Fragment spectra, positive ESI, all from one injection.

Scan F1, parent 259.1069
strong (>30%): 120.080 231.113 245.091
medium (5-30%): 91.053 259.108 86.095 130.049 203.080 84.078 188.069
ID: Tentative composition C14H15N2O3+. Retention 70 s.
Peak assignments: 91.053 C7H7+; 120.080 C8H10N+; 130.049 C5H8NO3+; 188.069 C11H10NO2+ (loss of C3H5NO); 203.080 C11H11N2O2+ (loss of C3H4O); 231.113 C13H15N2O2+ (loss of CO); 245.091 C13H13N2O3+ (loss of CH2); 259.108 precursor

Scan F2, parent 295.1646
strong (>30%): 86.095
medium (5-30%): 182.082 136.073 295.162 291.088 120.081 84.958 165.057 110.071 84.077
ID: Tentatively H-Leu-Tyr-OH, CC(C)CC(N)C(=O)NC(Cc1ccc(O)cc1)C(=O)O or a related isomer (C15H22N2O4, [M+H]+). Likely class: Carboxylic acids and derivatives. Retention 64 s.
Possible structures for C15H22N2O4 [M+H]+ (probability): H-Leu-Tyr-OH, CC(C)CC(N)C(=O)NC(Cc1ccc(O)cc1)C(=O)O, p=0.64; Ile-Tyr, CCC(C)C(N)C(=O)NC(Cc1ccc(O)cc1)C(=O)O, p=0.12; not listed, p=0.24
Peak assignments: 86.095 C5H12N+; 120.081 C8H10N+; 182.082 C9H12NO3+; 295.162 precursor

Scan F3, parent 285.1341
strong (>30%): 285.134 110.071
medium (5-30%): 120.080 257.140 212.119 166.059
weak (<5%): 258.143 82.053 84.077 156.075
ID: Tentatively CYCLO(-HIS-PHE), O=C1NC(Cc2cnc[nH]2)C(=O)NC1Cc1ccccc1 or a related isomer (C15H16N4O2, [M+H]+). Likely class: Carboxylic acids and derivatives. Retention 42 s.
Possible structures (probability): CYCLO(-HIS-PHE), O=C1NC(Cc2cnc[nH]2)C(=O)NC1Cc1ccccc1 as [M+H]+, p=0.68; Phe-his, NC(Cc1ccccc1)C(=O)NC(Cc1cnc[nH]1)C(=O)O as [M+H-H2O]+, p=0.09; not listed, p=0.23
Peak assignments: 110.071 C5H8N3+; 120.080 C8H10N+; 156.075 C6H10N3O2+; 166.059 C7H8N3O2+; 257.140 C14H17N4O+ (loss of CO); 285.134 precursor

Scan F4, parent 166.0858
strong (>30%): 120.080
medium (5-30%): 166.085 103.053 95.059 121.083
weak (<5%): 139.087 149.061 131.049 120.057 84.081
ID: [M+H]+ of C9H11NO2; best candidate, uncertain: Phenylalanine, NC(Cc1ccccc1)C(=O)O. Likely class: Carboxylic acids and derivatives. Retention 33 s.
Possible structures for C9H11NO2 [M+H]+ (probability): Phenylalanine, NC(Cc1ccccc1)C(=O)O, p=0.66; not listed, p=0.34
Peak assignments: 103.053 C8H7+ (loss of CH5NO2); 120.080 C8H10N+ (loss of CH2O2); 131.049 C9H7O+ (loss of H2O + NH3); 149.061 C9H9O2+ (loss of NH3); 166.085 precursor

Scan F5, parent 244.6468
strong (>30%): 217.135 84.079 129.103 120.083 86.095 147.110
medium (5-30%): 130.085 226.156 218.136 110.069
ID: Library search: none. No confident formula. Retention 52 s.

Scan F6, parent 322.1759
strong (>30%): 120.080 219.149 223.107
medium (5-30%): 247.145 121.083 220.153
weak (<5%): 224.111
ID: Likely Val-Phe-Gly, CC(C)C(N)C(=O)NC(Cc1ccccc1)C(=O)NCC(=O)O or a close isomer (C16H23N3O4, [M+H]+). Likely class: Polypeptides. Retention 70 s.
Possible structures for C16H23N3O4 [M+H]+ (probability): Val-Phe-Gly, CC(C)C(N)C(=O)NC(Cc1ccccc1)C(=O)NCC(=O)O, p=0.79; not listed, p=0.21
Peak assignments: 120.080 C8H10N+; 219.149 C13H19N2O+; 223.107 C11H15N2O3+ (loss of C5H9NO); 247.145 C14H19N2O2+ (loss of C2H5NO2)

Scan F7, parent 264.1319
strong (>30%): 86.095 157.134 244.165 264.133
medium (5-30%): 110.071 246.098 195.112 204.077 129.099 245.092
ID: Ion C11H19N3NaO3+, likely [M+Na]+ of C11H19N3O3; structure open. Likely class: Carboxylic acids and derivatives. This ion alone may not settle the call. Retention 73 s.
Peak assignments: 86.095 C5H12N+; 110.071 C5H8N3+; 157.134 C8H17N2O+; 264.133 precursor

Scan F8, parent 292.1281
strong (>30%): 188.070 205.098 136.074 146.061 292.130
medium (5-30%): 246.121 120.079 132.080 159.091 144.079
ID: Likely NC(CO)C(=O)NC(Cc1c[nH]c2ccccc12)C(=O)O or a close isomer (C14H17N3O4, [M+H]+). Likely class: Carboxylic acids and derivatives. Retention 76 s.
Possible structures for C14H17N3O4 [M+H]+ (probability): NC(CO)C(=O)NC(Cc1c[nH]c2ccccc12)C(=O)O, p=0.72; NC(COC(=O)C(N)Cc1c[nH]c2ccccc12)C(=O)O, p=0.04; not listed, p=0.24
Peak assignments: 132.080 C9H10N+; 136.074 C8H10NO+; 144.079 C10H10N+; 146.061 C9H8NO+; 159.091 C10H11N2+; 188.070 C11H10NO2+; 205.098 C11H13N2O2+ (loss of C3H5NO2); 246.121 C13H16N3O2+ (loss of CH2O2); 292.130 precursor

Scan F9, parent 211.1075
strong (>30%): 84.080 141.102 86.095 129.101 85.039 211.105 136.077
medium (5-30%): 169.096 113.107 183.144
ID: Tentative composition C10H15N2O3+. Retention 41 s.
Peak assignments: 84.080 C5H10N+; 85.039 C3H5N2O+; 86.095 C5H12N+; 113.107 C6H13N2+ (loss of C4H2O3); 129.101 C6H13N2O+ (loss of C4H2O2); 141.102 C7H13N2O+ (loss of C3H2O2); 169.096 C8H13N2O2+ (loss of C2H2O); 211.105 precursor

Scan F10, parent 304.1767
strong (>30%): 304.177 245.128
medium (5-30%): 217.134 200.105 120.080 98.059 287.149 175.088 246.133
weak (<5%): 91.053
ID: Likely N=C(N)NCCCC1NC(=O)C(Cc2ccccc2)NC1=O or a close isomer (C15H21N5O2, [M+H]+). Likely class: Carboxylic acids and derivatives. Retention 44 s.
Possible structures for C15H21N5O2 [M+H]+ (probability): N=C(N)NCCCC1NC(=O)C(Cc2ccccc2)NC1=O, p=0.74; not listed, p=0.26
Peak assignments: 91.053 C7H7+; 98.059 C5H8NO+; 120.080 C8H10N+; 175.088 C10H11N2O+; 217.134 C13H17N2O+ (loss of C2H5N3O); 245.128 C14H17N2O2+ (loss of CH5N3); 287.149 C15H19N4O2+ (loss of NH3); 304.177 precursor

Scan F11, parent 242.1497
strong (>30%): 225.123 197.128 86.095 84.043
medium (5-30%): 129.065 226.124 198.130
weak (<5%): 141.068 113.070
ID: Tentatively CC(C)CC1NC(=O)C(CCC(N)=O)NC1=O or a related isomer (C11H19N3O3, [M+H]+). Likely class: Carboxylic acids and derivatives. Retention 65 s.
Possible structures for C11H19N3O3 [M+H]+ (probability): CC(C)CC1NC(=O)C(CCC(N)=O)NC1=O, p=0.63; 3-(5-butan-2-yl-3,6-dioxopiperazin-2-yl)propanamide, CCC(C)C1NC(=O)C(CCC(N)=O)NC1=O (in silico), p=0.03; not listed, p=0.34
Peak assignments: 84.043 C4H6NO+; 86.095 C5H12N+; 129.065 C5H9N2O2+; 197.128 C10H17N2O2+ (loss of CH3NO); 225.123 C11H17N2O3+ (loss of NH3)

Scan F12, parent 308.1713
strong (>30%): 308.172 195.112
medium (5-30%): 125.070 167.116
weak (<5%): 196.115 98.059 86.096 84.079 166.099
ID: Ion C14H22N5O3+, likely [M+H]+ of C14H21N5O3; structure open. Retention 32 s.
Peak assignments: 84.079 C5H10N+; 86.096 C5H12N+; 98.059 C5H8NO+; 125.070 C6H9N2O+; 167.116 C9H15N2O+; 195.112 C10H15N2O2+; 308.172 precursor

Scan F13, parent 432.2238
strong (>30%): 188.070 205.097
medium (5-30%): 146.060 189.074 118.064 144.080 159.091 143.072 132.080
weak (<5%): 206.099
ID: Tentatively CC(C)CC(NC(=O)C(N)CC(N)=O)C(=O)NC(Cc1c[nH]c2ccccc12)C(=O)O or a related isomer (C21H29N5O5, [M+H]+). Likely class: Polypeptides. Retention 51 s.
Possible structures for C21H29N5O5 [M+H]+ (probability): CC(C)CC(NC(=O)C(N)CC(N)=O)C(=O)NC(Cc1c[nH]c2ccccc12)C(=O)O, p=0.23; CCC(C)C(NC(=O)C(N)CC(N)=O)C(=O)NC(Cc1c[nH]c2ccccc12)C(=O)O, p=0.07; not listed, p=0.70
Peak assignments: 118.064 C8H8N+; 132.080 C9H10N+; 144.080 C10H10N+; 146.060 C9H8NO+; 159.091 C10H11N2+; 188.070 C11H10NO2+; 205.097 C11H13N2O2+

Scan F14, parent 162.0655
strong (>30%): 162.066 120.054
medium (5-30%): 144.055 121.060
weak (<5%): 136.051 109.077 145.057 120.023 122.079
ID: Ion C8H8N3O+, likely [M+H]+ of C8H7N3O; structure open. A better scan would help confirm this. Retention 43 s.
Possible structures for C8H7N3O [M+H]+ (probability): 4-Acetylimidazo[4,5-c]pyridine, CC(=O)c1nccc2nc[nH]c12, p=0.17; 1-(7H-pyrrolo[2,3-d]pyrimidin-4-yl)ethanone, CC(=O)c1ncnc2[nH]ccc12, p=0.03; not listed, p=0.80
Peak assignments: 120.054 C6H6N3+ (loss of C2H2O); 136.051 C6H6N3O+ (loss of C2H2); 144.055 C8H6N3+ (loss of H2O); 162.066 precursor

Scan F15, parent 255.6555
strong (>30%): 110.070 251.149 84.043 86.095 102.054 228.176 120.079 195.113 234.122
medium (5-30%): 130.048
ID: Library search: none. No confident formula. Retention 75 s.

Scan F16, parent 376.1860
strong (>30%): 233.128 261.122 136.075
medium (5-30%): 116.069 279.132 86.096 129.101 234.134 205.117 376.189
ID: Likely Pro-Tyr-Pro, O=C(NC(Cc1ccc(O)cc1)C(=O)N1CCCC1C(=O)O)C1CCCN1 or a close isomer (C19H25N3O5, [M+H]+). Retention 59 s.
Possible structures for C19H25N3O5 [M+H]+ (probability): Pro-Tyr-Pro, O=C(NC(Cc1ccc(O)cc1)C(=O)N1CCCC1C(=O)O)C1CCCN1, p=0.71; not listed, p=0.29
Peak assignments: 86.096 C5H12N+; 116.069 C5H10NO2+; 129.101 C6H13N2O+; 136.075 C8H10NO+; 205.117 C8H17N2O4+; 233.128 C13H17N2O2+; 261.122 C14H17N2O3+; 279.132 C14H19N2O4+ (loss of C5H7NO); 376.189 precursor

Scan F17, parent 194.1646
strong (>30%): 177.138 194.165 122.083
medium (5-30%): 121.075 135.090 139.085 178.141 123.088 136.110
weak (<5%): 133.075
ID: Ion C11H20N3+, likely [M+H]+ of C11H19N3; structure open. A better scan would help confirm this. Retention 77 s.
Peak assignments: 121.075 C7H9N2+ (loss of C4H11N); 135.090 C8H11N2+ (loss of C3H9N); 177.138 C11H17N2+ (loss of NH3); 194.165 precursor

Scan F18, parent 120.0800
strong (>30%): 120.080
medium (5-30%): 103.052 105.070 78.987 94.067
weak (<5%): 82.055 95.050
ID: Composition C8H10N+; not identified further. Possibly formed in the source. Retention 74 s.

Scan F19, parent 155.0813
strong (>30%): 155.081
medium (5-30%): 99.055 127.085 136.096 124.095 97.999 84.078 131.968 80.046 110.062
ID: Tentative composition C7H11N2O2+. Retention 59 s.

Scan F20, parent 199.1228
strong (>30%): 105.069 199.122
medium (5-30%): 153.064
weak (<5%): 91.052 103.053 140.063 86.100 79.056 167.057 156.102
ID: Ion C13H15N2+, likely [M+H]+ of C13H14N2; structure open. A better scan would help confirm this. Retention 75 s.
Possible structures for C13H14N2 [M+H]+ (probability): N-(2-ethylphenyl)-1-(1H-pyrrol-2-yl)methanimine, CCc1ccccc1N=Cc1ccc[nH]1, p=0.11; 1-[(3-methylphenyl)methyl]pyridin-4-imine, Cc1cccc(Cn2ccc(=N)cc2)c1, p=0.09; 1-[(2-methylphenyl)methyl]pyridin-4-imine, Cc1ccccc1Cn1ccc(=N)cc1, p=0.09; not listed, p=0.71
Peak assignments: 105.069 C8H9+ (loss of C5H6N2); 199.122 precursor

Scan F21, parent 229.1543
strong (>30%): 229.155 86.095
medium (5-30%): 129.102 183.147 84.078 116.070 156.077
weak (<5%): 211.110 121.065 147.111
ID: Ion C11H21N2O3+, likely [M+H]+ of C11H20N2O3; structure open. Likely class: Carboxylic acids and derivatives. Retention 35 s.
Peak assignments: 86.095 C5H12N+; 116.070 C5H10NO2+; 121.065 C8H9O+; 129.102 C6H13N2O+; 147.111 C6H15N2O2+ (loss of C5H6O); 183.147 C10H19N2O+ (loss of CH2O2); 229.155 precursor

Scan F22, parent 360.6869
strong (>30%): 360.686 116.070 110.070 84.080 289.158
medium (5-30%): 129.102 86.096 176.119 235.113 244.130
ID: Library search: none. No confident formula. Small ions: 116.070 C5H10NO2+, 86.096 C5H12N+, 84.080 C5H10N+. Possible markers: 86.096 (leucine or isoleucine immonium), 84.080 (lysine or pipecolate immonium). Retention 69 s.

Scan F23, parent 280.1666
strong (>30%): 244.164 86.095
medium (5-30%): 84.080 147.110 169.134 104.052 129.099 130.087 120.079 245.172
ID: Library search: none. Tentative formulas, best first: C14H22N3O3+ 0.28. Small ions: 130.087 C6H12NO2+, 86.095 C5H12N+, 84.080 C5H10N+. Possible markers: 86.095 (leucine or isoleucine immonium), 84.080 (lysine or pipecolate immonium). Retention 59 s.

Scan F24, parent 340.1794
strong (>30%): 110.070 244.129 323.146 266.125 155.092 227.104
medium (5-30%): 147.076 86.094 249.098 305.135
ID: Tentative composition C18H22N5O2+. A better scan would help confirm this. Retention 45 s.
Possible structures for C18H21N5O2 [M+H]+ (probability): Alogliptin, Cn1c(=O)cc(N2CCCC(N)C2)n(Cc2ccccc2C#N)c1=O, p=0.28; not listed, p=0.72
Peak assignments: 110.070 C5H8N3+; 155.092 C6H11N4O+; 323.146 C18H19N4O2+ (loss of NH3)

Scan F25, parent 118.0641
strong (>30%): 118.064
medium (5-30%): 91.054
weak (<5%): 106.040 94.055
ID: Tentative composition C8H8N+. Retention 53 s.
Peak assignments: 91.054 C7H7+ (loss of HCN); 118.064 precursor

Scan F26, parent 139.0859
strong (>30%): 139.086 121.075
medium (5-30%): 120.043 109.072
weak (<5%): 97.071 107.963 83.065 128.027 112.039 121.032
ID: Ion C7H11N2O+, likely [M+H]+ of C7H10N2O; structure open. A better scan would help confirm this. Retention 74 s.
Peak assignments: 121.075 C7H9N2+ (loss of H2O); 139.086 precursor

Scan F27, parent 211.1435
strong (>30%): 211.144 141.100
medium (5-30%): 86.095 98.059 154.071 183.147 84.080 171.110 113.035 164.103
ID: Tentative composition C11H19N2O2+. Retention 55 s.

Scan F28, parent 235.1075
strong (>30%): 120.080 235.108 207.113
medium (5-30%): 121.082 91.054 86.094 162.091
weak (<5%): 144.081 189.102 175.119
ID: Likely CYCLO(-PHE-SER), O=C1NC(Cc2ccccc2)C(=O)NC1CO or a close isomer (C12H14N2O3, [M+H]+). Likely class: Carboxylic acids and derivatives. Retention 65 s.
Possible structures for C12H14N2O3 [M+H]+ (probability): CYCLO(-PHE-SER), O=C1NC(Cc2ccccc2)C(=O)NC1CO, p=0.72; not listed, p=0.28
Peak assignments: 91.054 C7H7+; 120.080 C8H10N+; 144.081 C10H10N+ (loss of C2H5NO3); 162.091 C10H12NO+ (loss of C2H3NO2); 189.102 C11H13N2O+ (loss of CH2O2); 207.113 C11H15N2O2+ (loss of CO); 235.108 precursor

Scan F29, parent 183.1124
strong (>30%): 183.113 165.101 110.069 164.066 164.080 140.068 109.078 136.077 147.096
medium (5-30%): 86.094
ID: Tentative composition C9H15N2O2+. Retention 57 s.

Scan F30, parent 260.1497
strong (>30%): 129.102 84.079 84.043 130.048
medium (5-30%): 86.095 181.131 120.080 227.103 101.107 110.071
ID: Tentative composition C12H22NO5+. The call may need more than this one scan. Retention 45 s.
Peak assignments: 84.043 C4H6NO+; 84.079 C5H10N+; 86.095 C5H12N+; 120.080 C8H10N+; 130.048 C5H8NO3+

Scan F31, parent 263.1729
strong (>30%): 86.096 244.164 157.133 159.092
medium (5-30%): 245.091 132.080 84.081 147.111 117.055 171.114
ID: Tentative composition C15H23N2O2+. A better scan would help confirm this. Retention 55 s.
Peak assignments: 84.081 C5H10N+; 86.096 C5H12N+; 132.080 C9H10N+; 147.111 C6H15N2O2+; 157.133 C8H17N2O+; 159.092 C10H11N2+

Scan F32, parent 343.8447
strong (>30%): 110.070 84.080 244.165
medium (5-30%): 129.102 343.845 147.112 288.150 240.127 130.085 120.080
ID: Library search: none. No confident formula. Small ions: 84.080 C5H10N+. Possible markers: 84.080 (lysine or pipecolate immonium). Retention 35 s.

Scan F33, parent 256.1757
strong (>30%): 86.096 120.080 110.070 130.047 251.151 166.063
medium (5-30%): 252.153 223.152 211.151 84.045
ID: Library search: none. No confident formula. Small ions: 86.096 C5H12N+, 84.045 C4H6NO+. Possible markers: 86.096 (leucine or isoleucine immonium), 84.045 (glutamate or glutamine fragment). Retention 74 s.

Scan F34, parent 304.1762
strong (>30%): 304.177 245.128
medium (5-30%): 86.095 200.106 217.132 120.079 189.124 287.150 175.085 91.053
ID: Likely N=C(N)NCCCC1NC(=O)C(Cc2ccccc2)NC1=O or a close isomer (C15H21N5O2, [M+H]+). Likely class: Carboxylic acids and derivatives. Retention 67 s.
Possible structures for C15H21N5O2 [M+H]+ (probability): N=C(N)NCCCC1NC(=O)C(Cc2ccccc2)NC1=O, p=0.73; not listed, p=0.27
Peak assignments: 86.095 C5H12N+; 91.053 C7H7+; 120.079 C8H10N+; 175.085 C10H11N2O+; 200.106 C13H14NO+; 217.132 C13H17N2O+ (loss of C2H5N3O); 245.128 C14H17N2O2+ (loss of CH5N3); 287.150 C15H19N4O2+ (loss of NH3); 304.177 precursor

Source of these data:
Source: Escherichia coli
Acquired on: maXis 4G
Sample: material: culture supernatant; medium: tryptic soy broth; extract: solid-phase extraction, methanol eluate
Title: AMG Bloom Attack
Tags: bacteria, cultures, bloom
Accession: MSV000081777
